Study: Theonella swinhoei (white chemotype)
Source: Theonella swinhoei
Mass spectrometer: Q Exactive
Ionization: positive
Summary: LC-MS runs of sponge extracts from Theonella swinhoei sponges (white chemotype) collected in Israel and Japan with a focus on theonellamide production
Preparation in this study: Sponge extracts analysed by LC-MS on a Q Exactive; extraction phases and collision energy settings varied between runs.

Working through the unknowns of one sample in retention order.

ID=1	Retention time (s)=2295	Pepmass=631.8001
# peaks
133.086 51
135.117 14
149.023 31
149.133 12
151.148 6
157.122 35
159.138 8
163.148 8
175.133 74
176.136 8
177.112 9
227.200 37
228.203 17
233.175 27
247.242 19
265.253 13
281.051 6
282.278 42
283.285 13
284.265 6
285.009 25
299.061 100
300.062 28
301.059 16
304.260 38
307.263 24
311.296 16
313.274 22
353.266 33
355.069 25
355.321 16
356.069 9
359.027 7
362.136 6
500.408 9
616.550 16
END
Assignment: By mass alone: 149.133 C11H17+, 135.117 C10H15+.

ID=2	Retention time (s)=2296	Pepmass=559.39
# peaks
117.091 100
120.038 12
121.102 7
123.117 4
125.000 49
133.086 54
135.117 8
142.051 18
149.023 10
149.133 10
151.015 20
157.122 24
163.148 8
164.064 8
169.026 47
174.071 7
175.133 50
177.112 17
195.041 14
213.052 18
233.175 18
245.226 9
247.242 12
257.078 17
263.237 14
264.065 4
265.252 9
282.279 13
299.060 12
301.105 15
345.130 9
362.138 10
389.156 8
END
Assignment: By mass alone: 149.133 C11H17+, 142.051 C6H8NO3+, 135.117 C10H15+, 121.102 C9H13+, 117.091 C6H13O2+.

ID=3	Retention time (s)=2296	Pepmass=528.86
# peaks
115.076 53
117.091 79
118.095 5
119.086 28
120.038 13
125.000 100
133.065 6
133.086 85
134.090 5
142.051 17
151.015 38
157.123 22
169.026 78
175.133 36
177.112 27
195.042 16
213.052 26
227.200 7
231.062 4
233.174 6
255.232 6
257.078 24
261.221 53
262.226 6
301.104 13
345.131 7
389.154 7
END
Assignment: By mass alone: 157.123 C9H17O2+, 142.051 C6H8NO3+, 119.086 C9H11+, 117.091 C6H13O2+, 115.076 C6H11O2+.

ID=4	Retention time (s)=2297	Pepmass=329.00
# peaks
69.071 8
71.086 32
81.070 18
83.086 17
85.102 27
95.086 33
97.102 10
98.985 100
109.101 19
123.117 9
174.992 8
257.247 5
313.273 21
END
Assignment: By mass alone: 123.117 C9H15+, 109.101 C8H13+, 97.102 C7H13+, 95.086 C7H11+, 85.102 C6H13+, 83.086 C6H11+, 81.070 C6H9+, 71.086 C5H11+, 69.071 C5H9+.

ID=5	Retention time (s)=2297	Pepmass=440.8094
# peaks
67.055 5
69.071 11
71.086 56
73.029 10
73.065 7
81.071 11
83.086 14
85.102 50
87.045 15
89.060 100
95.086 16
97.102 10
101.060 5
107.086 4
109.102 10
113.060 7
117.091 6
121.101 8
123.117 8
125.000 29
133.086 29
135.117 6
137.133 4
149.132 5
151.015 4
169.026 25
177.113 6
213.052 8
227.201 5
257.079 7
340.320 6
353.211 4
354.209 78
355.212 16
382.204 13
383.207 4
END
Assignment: By mass alone: 135.117 C10H15+, 123.117 C9H15+, 121.101 C9H13+, 117.091 C6H13O2+, 113.060 C6H9O2+, 109.102 C8H13+, 101.060 C5H9O2+, 97.102 C7H13+, 95.086 C7H11+, 89.060 C4H9O2+, 87.045 C4H7O2+, 85.102 C6H13+, 83.086 C6H11+, 81.071 C6H9+, 73.065 C4H9O+, 73.029 C3H5O2+, 71.086 C5H11+, 69.071 C5H9+.

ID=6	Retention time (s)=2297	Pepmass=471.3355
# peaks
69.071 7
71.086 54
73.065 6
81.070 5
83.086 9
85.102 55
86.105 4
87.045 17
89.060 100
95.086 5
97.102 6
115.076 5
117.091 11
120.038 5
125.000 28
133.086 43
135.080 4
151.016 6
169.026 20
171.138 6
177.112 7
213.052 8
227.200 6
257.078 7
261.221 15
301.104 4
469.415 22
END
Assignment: By mass alone: 115.076 C6H11O2+, 97.102 C7H13+, 89.060 C4H9O2+, 87.045 C4H7O2+, 85.102 C6H13+, 83.086 C6H11+, 73.065 C4H9O+, 71.086 C5H11+, 69.071 C5H9+.

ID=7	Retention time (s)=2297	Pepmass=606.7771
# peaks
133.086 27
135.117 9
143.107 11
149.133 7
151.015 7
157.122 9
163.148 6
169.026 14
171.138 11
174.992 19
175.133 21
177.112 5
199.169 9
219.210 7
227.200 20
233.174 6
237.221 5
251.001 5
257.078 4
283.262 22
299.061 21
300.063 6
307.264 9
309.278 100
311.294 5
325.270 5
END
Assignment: By mass alone: 163.148 C12H19+, 149.133 C11H17+, 135.117 C10H15+.

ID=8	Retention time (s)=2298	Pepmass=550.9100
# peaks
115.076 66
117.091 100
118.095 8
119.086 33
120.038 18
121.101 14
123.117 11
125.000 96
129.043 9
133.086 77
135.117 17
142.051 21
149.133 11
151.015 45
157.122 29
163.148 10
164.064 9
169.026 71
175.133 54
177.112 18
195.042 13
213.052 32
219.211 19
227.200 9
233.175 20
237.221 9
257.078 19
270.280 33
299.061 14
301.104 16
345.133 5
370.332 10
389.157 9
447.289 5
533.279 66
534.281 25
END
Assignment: By mass alone: 149.133 C11H17+, 142.051 C6H8NO3+, 135.117 C10H15+, 123.117 C9H15+, 121.101 C9H13+, 119.086 C9H11+, 117.091 C6H13O2+, 115.076 C6H11O2+.
